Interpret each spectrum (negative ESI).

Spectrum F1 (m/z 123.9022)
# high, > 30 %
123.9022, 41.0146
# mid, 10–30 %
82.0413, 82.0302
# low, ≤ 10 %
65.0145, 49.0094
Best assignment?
No formula scored well. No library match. The spectrum may be mixed. Elutes at 19.3 min. Energy setting: 77.

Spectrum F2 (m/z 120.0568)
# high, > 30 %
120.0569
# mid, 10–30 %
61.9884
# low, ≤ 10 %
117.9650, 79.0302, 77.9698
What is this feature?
Best ion formula, uncertain: C6H6N3-. This scan alone may not settle the call. The spectrum may be mixed. Elutes at 19.4 min. Energy setting: 77.

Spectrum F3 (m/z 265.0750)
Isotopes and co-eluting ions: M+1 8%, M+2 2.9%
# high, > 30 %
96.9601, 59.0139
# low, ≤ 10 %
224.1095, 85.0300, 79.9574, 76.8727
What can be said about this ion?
Composition C10H17O6S-; not identified further. This scan alone may not settle the call. Confidence 0.93. Elutes at 19.4 min. Energy setting: 77.
Assigned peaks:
96.9601 HO4S-
85.0300 C4H5O2-
59.0139 C2H3O2-

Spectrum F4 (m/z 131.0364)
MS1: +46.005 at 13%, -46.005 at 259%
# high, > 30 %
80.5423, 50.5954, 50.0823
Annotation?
Composition C6H3N4-; not identified further. This scan alone may not settle the call. Much of the strong signal is not assigned to this ion. Elutes at 19.4 min. Energy setting: 77.

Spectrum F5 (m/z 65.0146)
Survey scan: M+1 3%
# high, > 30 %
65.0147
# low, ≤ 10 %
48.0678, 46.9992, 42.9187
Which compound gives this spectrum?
Likely formula C3H2N2 ([M-H]-, ion C3HN2-). Elutes at 19.5 min. Energy setting: 77.

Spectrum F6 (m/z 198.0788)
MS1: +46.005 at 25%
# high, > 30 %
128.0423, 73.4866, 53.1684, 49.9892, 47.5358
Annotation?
Best ion formula, uncertain: C10H8N5-. This scan alone may not settle the call. Much of the strong signal is not assigned to this ion. Elutes at 19.5 min. Energy setting: 77.

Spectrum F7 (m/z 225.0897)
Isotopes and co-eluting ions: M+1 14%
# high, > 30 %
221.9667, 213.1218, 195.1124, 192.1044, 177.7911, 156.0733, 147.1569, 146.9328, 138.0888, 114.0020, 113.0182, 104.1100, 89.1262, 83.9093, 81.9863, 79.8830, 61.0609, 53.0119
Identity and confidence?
Best ion formula, uncertain: C11H9N6-. This scan alone may not settle the call. Much of the strong signal is not assigned to this ion. Elutes at 19.5 min. Energy setting: 77.

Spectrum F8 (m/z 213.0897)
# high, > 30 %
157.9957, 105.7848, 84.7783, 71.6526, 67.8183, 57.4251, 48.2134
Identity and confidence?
Best ion formula, uncertain: C10H9N6-. This scan alone may not settle the call. Much of the strong signal is not assigned to this ion. The spectrum may be mixed. Elutes at 19.5 min. Energy setting: 77.

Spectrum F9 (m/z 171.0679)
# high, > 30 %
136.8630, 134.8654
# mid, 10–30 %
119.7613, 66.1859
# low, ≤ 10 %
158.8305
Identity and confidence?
Composition C9H7N4-; not identified further. This scan alone may not settle the call. Much of the strong signal is not assigned to this ion. The spectrum may be mixed. Elutes at 19.5 min. Energy setting: 77.

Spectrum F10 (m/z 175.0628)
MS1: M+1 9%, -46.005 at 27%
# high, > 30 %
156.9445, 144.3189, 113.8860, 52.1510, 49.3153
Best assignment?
Best ion formula, uncertain: C8H7N4O-. This scan alone may not settle the call. Much of the strong signal is not assigned to this ion. Elutes at 19.5 min. Energy setting: 77.

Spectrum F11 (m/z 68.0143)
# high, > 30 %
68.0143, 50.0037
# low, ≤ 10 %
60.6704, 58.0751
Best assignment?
Likely formula C3H3NO ([M-H]-, ion C3H2NO-). Confidence 0.90. Elutes at 19.5 min. Energy setting: 77.
Possible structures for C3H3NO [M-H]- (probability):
Propiolamide, C#CC(N)=O: 0.07
2-aminocycloprop-2-en-1-one, Nc1cc1=O: 0.07
3-iminoprop-2-enal, N=C=CC=O: 0.06
other: 0.80
Assigned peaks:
68.0143 precursor
50.0037 C3N-

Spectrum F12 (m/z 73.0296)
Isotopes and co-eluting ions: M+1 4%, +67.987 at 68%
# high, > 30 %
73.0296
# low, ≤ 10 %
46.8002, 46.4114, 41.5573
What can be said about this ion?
Best ion formula, uncertain: C3H5O2-. This scan alone may not settle the call. Elutes at 19.5 min. Energy setting: 77.

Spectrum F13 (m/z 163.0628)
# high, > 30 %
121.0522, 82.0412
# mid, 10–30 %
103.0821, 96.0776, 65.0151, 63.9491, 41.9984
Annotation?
Likely formula C7H8N4O ([M-H]-, ion C7H7N4O-). Confidence 0.87. Elutes at 19.5 min. Energy setting: 77.
Assigned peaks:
121.0522 C5H5N4-
82.0412 C3H4N3-
65.0151 C3HN2-
41.9984 CNO-

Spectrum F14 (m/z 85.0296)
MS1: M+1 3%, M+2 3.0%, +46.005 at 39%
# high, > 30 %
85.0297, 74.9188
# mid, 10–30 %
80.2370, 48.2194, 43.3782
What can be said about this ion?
Best ion formula, uncertain: C4H5O2-. This scan alone may not settle the call. Much of the strong signal is not assigned to this ion. Elutes at 19.5 min. Energy setting: 77.

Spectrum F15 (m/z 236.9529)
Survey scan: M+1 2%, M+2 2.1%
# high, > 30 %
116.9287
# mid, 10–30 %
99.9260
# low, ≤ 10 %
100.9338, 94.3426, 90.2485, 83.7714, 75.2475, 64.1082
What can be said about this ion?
Reads as inorganic or metal-containing ion. This scan alone may not settle the call. Confidence 0.78. Elutes at 19.5 min. Energy setting: 77.

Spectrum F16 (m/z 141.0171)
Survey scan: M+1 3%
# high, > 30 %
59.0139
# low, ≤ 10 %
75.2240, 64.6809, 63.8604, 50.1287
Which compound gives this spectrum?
Best ion formula, uncertain: C4H6NaO4-. Another ion of the same compound would help confirm this. Confidence 0.85. Elutes at 19.5 min. Energy setting: 77.
Assigned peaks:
59.0139 C2H3O2-

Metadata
Organism: Escherichia coli
Mass spectrometer: Thermo Orbitrap Exploris 240
Time: 4 h
Strain: clinical isolate
Treatment: untreated growth control
Material: bacterial cell pellet
Data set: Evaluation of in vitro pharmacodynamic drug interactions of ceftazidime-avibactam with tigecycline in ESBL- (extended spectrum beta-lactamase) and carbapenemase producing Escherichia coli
